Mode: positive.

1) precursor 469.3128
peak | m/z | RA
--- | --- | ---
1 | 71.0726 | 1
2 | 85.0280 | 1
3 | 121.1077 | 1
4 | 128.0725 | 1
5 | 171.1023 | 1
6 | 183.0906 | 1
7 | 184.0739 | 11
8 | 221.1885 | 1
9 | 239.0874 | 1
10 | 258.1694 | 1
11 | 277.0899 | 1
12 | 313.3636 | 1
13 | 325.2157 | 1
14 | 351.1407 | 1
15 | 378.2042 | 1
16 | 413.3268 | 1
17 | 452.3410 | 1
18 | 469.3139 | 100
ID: Fragments with one fitting formula: 85.0280 C4H5O2+. No confident formula. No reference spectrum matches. Elutes at 8.5 min.

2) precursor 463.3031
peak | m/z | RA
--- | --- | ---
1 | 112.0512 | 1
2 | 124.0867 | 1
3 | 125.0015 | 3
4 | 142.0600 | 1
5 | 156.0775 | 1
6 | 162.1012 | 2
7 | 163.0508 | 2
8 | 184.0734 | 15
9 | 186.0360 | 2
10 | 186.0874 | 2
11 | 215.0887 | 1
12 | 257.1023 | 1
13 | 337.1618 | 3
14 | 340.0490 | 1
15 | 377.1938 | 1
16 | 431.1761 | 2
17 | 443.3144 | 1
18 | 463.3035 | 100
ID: Fragments with one fitting formula: 124.0867 C6H10N3+. No confident formula. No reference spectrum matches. Elutes at 7.3 min.

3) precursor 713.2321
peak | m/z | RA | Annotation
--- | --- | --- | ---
1 | 350.1002 | 12 | C18H17NNaO5+
2 | 351.1027 | 2 | 
3 | 366.0957 | 4 | 
4 | 368.1101 | 100 | C18H19NNaO6+
5 | 369.1133 | 22 | 
6 | 370.1173 | 3 | 
ID: Best ion formula, uncertain: C36H38N2NaO12+. Estimated probability 0.50. Elutes at 3.8 min.

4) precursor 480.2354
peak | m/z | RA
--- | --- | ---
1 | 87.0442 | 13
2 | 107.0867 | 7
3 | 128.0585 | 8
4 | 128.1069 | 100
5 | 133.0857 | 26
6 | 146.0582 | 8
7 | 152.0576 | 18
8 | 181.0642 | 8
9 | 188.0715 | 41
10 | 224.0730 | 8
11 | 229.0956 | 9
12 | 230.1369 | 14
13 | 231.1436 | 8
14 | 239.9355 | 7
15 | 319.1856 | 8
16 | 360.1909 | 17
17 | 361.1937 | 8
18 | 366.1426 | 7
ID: Fragments with one fitting formula: 133.0857 C6H13O3+, 128.1069 C7H14NO+, 87.0442 C4H7O2+. Commonly read as 133.0857 (polyethylene glycol unit), though other structures fit. No confident formula. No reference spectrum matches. Elutes at 3.5 min.

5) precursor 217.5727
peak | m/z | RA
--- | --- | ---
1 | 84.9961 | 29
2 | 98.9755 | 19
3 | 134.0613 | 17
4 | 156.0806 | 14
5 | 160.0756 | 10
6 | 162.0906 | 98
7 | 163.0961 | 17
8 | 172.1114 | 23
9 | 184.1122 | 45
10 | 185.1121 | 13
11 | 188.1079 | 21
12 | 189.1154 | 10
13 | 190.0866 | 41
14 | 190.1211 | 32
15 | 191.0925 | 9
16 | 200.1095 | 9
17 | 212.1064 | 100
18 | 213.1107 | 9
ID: No confident formula. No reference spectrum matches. Elutes at 5.7 min.

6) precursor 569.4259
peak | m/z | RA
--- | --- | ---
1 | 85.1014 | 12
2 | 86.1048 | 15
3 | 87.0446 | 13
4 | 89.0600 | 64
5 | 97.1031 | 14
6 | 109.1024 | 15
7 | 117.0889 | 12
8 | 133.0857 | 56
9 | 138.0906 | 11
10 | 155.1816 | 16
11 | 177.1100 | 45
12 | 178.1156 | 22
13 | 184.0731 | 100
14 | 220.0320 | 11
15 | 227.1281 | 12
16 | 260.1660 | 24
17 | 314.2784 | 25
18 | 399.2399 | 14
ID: Fragments with one fitting formula: 133.0857 C6H13O3+, 89.0600 C4H9O2+, 87.0446 C4H7O2+, 85.1014 C6H13+. Commonly read as 133.0857 (polyethylene glycol unit), 89.0600 (polyethylene glycol unit), though other structures fit. No confident formula. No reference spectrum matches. Elutes at 6.9 min.

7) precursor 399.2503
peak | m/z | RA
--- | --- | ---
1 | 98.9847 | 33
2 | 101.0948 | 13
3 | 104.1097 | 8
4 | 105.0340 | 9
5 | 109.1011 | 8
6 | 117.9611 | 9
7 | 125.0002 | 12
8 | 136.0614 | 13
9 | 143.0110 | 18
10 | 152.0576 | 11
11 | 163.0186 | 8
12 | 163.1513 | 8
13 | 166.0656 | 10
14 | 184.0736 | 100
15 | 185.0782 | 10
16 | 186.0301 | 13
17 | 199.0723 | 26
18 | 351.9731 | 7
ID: Fragments with one fitting formula: 166.0656 C12H8N+, 136.0614 C5H6N5+, 109.1011 C8H13+. No confident formula. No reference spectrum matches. Elutes at 6.9 min.

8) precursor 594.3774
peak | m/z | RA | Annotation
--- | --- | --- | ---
1 | 86.0971 | 2 | 
2 | 124.9997 | 3 | 
3 | 184.0726 | 100 | C5H15NO4P+
4 | 185.0760 | 6 | 
5 | 594.3773 | 8 | C29H57NO9P+ (precursor)
ID: A weak lead: PC 21:1;O, C29H56NO9P, [M+H]+. Estimated probability 0.54. Elutes at 7.1 min.

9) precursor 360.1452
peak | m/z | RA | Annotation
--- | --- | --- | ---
1 | 127.0594 | 2 | 
2 | 136.0611 | 3 | 
3 | 170.1298 | 2 | 
4 | 184.1121 | 4 | C13H14N+
5 | 212.1070 | 11 | C14H14NO+
6 | 214.0870 | 11 | C13H12NO2+
7 | 215.0883 | 2 | 
8 | 230.1203 | 3 | 
9 | 240.0645 | 3 | 
10 | 241.0745 | 4 | 
11 | 257.9666 | 4 | 
12 | 268.0964 | 100 | C16H14NO3+
13 | 269.1000 | 16 | 
14 | 270.1078 | 2 | 
15 | 296.0493 | 2 | 
16 | 314.1014 | 3 | 
17 | 323.2244 | 2 | 
18 | 360.1437 | 3 | C19H22NO6+ (precursor)
ID: Best ion formula, uncertain: C19H22NO6+. A better scan would help confirm this. Estimated probability 0.74. Elutes at 4.0 min.

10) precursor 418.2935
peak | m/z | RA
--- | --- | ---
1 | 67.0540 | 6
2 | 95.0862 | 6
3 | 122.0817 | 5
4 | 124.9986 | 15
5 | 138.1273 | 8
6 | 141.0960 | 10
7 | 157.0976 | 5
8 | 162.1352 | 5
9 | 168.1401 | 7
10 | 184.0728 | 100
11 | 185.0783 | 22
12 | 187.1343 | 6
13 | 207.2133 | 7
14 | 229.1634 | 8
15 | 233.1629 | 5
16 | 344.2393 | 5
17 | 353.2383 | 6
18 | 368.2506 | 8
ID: Fragments with one fitting formula: 138.1273 C9H16N+, 122.0817 C4H12NO3+, 67.0540 C5H7+. Candidate ion formulas, none certain: C25H40NO4+, score 0.14. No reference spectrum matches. Elutes at 9.0 min.

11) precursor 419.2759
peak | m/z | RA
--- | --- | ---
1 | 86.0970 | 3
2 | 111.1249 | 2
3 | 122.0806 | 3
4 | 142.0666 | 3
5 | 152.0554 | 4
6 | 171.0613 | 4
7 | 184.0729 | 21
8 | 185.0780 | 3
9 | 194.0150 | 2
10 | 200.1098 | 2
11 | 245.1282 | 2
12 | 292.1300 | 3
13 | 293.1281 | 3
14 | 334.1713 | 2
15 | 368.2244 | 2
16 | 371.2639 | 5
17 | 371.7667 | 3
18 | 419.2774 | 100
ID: Fragments with one fitting formula: 122.0806 C4H12NO3+, 86.0970 C5H12N+. No confident formula. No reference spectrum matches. Elutes at 7.4 min.

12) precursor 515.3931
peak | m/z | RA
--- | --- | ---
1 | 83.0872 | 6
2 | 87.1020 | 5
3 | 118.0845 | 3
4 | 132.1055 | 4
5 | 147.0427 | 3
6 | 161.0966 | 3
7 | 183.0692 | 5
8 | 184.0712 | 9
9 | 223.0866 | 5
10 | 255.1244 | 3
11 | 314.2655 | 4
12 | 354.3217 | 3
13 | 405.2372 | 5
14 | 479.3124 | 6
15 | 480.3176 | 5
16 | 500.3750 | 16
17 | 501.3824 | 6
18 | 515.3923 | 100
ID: No confident formula. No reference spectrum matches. Elutes at 8.9 min.

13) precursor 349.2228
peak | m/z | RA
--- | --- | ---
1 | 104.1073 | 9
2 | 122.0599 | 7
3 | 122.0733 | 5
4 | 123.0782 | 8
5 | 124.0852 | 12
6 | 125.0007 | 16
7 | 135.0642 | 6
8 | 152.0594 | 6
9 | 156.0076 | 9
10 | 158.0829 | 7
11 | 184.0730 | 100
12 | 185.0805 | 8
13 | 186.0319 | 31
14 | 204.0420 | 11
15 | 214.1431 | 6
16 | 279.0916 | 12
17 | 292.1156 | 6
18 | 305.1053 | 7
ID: Fragments with one fitting formula: 122.0599 C7H8NO+, 104.1073 C5H14NO+. No confident formula. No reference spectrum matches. Elutes at 5.9 min.

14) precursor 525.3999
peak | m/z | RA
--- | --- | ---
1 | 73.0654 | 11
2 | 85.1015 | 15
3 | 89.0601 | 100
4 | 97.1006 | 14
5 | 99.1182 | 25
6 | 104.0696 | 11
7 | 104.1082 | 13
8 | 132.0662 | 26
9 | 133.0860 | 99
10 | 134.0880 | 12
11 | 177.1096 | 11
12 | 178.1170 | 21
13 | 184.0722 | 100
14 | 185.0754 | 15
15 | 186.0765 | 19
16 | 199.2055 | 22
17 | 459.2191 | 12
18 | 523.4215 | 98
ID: Fragments with one fitting formula: 133.0860 C6H13O3+, 97.1006 C7H13+, 89.0601 C4H9O2+, 85.1015 C6H13+, 73.0654 C4H9O+. Commonly read as 133.0860 (polyethylene glycol unit), 89.0601 (polyethylene glycol unit), though other structures fit. No confident formula. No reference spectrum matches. Elutes at 7.0 min.

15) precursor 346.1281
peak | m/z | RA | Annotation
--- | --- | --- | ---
1 | 152.0555 | 8 | C4H10NO5+
2 | 190.0861 | 21 | C11H12NO2+
3 | 200.0674 | 8 | 
4 | 218.0819 | 11 | C12H12NO3+
5 | 218.1148 | 19 | 
6 | 219.0848 | 9 | 
7 | 227.0953 | 18 | 
8 | 246.1108 | 25 | 
9 | 254.0807 | 20 | C15H12NO3+
10 | 258.1151 | 8 | 
11 | 274.1059 | 14 | 
12 | 276.1278 | 9 | 
13 | 282.0770 | 29 | C16H12NO4+
14 | 292.1180 | 18 | C15H18NO5+
15 | 300.0855 | 100 | C16H14NO5+
16 | 301.0884 | 12 | 
17 | 320.1088 | 13 | 
18 | 320.1501 | 20 | 
ID: Ion C18H20NO6+, likely [M+H]+ of C18H19NO6; structure open. Estimated probability 0.72. Elutes at 4.7 min.

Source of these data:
Mass spectrometer: impact
Run type: medium control
Medium: Soothill artificial sputum medium
Time: 72 h
Setting: static 24-well plate, 37 C
Title: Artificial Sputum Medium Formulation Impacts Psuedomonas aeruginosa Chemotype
Keywords: artificial sputum medium, ASM, Biofilm
Repository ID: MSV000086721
